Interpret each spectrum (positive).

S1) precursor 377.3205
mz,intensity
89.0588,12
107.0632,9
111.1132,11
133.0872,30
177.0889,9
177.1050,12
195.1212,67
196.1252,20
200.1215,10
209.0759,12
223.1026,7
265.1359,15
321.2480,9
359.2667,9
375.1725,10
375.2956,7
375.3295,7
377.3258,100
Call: Best ion formula, uncertain: C21H45O5+. This scan alone may not settle the call. Retention 6.8 min.

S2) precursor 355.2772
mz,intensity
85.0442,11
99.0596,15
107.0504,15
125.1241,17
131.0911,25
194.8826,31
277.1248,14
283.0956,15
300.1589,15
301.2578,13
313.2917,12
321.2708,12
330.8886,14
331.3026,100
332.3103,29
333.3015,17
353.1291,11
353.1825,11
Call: Best ion formula, uncertain: C19H40NaO4+. Another ion of the same compound would help confirm this. Retention 6.7 min.

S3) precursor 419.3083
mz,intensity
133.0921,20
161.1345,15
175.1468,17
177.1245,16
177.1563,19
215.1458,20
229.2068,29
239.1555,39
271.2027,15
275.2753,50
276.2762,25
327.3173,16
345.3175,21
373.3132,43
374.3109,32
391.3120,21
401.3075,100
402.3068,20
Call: Ion formula C26H43O4+; adduct and structure open. This scan alone may not settle the call. Retention 6.9 min.

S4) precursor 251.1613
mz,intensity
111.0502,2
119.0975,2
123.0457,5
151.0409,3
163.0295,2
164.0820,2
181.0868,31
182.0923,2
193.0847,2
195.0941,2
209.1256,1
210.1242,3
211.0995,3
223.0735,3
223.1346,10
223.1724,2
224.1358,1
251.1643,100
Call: Formula candidates: C15H23O3+ (score 0.67, explains 55%). Top candidate: [M+H]+ of C15H22O3. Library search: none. Retention 6.3 min.

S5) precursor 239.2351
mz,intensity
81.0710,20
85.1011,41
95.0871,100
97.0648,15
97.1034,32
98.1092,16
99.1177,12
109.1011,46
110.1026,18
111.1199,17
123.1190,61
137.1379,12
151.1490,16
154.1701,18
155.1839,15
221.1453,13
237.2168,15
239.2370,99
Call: Likely formula C16H30O ([M+H]+, ion C16H31O+). Confidence 0.82. Retention 7.5 min.

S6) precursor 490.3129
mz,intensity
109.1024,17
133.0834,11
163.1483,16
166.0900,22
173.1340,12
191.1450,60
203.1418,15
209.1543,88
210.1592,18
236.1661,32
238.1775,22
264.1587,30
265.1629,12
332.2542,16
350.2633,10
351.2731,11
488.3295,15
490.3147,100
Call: Best ion formula, uncertain: C28H44NO6+. Confidence 0.55. Retention 7.3 min.

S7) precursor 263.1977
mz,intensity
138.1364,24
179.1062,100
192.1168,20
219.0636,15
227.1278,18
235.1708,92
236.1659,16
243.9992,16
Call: Formula candidates: C17H27O2+ (score 0.57, explains 53%). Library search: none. Retention 6.9 min.

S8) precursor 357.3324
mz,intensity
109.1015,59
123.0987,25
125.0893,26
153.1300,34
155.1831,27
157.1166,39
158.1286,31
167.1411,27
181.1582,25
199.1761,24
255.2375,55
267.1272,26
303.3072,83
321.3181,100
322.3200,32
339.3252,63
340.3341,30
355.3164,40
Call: Precursor loses H2O to 339.3252. Best ion formula, uncertain: C22H45O3+. Much of the strong signal is not assigned to this ion. Retention 7.6 min.

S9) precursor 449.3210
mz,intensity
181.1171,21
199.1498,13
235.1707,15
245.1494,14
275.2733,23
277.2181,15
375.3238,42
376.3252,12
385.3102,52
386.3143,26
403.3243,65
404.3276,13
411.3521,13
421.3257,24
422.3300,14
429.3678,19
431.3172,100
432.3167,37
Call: Precursor loses H2O to 431.3172, CH2O2 + H2O to 385.3102, C2H2O3 to 375.3238. Formula: undetermined. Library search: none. Retention 6.6 min.

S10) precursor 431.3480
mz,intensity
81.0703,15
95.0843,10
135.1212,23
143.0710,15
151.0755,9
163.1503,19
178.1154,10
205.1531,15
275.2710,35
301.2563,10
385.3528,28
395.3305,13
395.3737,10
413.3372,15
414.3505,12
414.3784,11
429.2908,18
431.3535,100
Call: Precursor loses 2 H2O to 395.3305. Best ion formula, uncertain: C28H47O3+. Retention 7.4 min.

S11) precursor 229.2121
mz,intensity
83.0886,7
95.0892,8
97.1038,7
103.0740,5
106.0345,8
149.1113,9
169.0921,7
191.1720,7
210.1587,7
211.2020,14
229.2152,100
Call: Precursor loses H2O to 211.2020. Best ion formula, uncertain: C14H29O2+. This scan alone may not settle the call. Retention 7.0 min.

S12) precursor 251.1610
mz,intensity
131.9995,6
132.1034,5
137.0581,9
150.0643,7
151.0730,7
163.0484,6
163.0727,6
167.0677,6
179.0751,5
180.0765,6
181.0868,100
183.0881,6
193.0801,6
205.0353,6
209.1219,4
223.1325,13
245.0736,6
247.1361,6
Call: Precursor loses C2H4 to 223.1325. By mass alone: 132.1034 C6H14NO2+. Formula: undetermined. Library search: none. Retention 6.3 min.

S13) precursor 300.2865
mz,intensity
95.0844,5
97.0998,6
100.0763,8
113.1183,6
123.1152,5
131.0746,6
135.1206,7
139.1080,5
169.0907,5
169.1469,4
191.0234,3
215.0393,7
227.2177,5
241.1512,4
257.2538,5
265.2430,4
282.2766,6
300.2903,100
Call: Precursor loses H2O to 282.2766. Best ion formula, uncertain: C18H38NO2+. Retention 7.2 min.

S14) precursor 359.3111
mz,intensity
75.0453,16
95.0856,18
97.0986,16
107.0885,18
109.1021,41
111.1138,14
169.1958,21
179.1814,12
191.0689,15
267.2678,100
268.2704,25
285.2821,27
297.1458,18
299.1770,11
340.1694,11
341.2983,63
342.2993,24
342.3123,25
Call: Best ion formula, uncertain: C21H43O4+. Confidence 0.75. Retention 7.7 min.

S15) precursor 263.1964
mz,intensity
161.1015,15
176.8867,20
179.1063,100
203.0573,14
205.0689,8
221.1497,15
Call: Formula candidates: C17H27O2+ (score 0.12, explains 35%). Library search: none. Retention 6.9 min.

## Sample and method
Instrument: maXis
Preparation in this study: Mouse samples and SA113 culture extracts (EtOAc/CHCl3 or MeOH) analysed by LC-MS on a maXis qTOF instrument.
Extract: methanol
Strain: SA113
Run type: medium control
Project: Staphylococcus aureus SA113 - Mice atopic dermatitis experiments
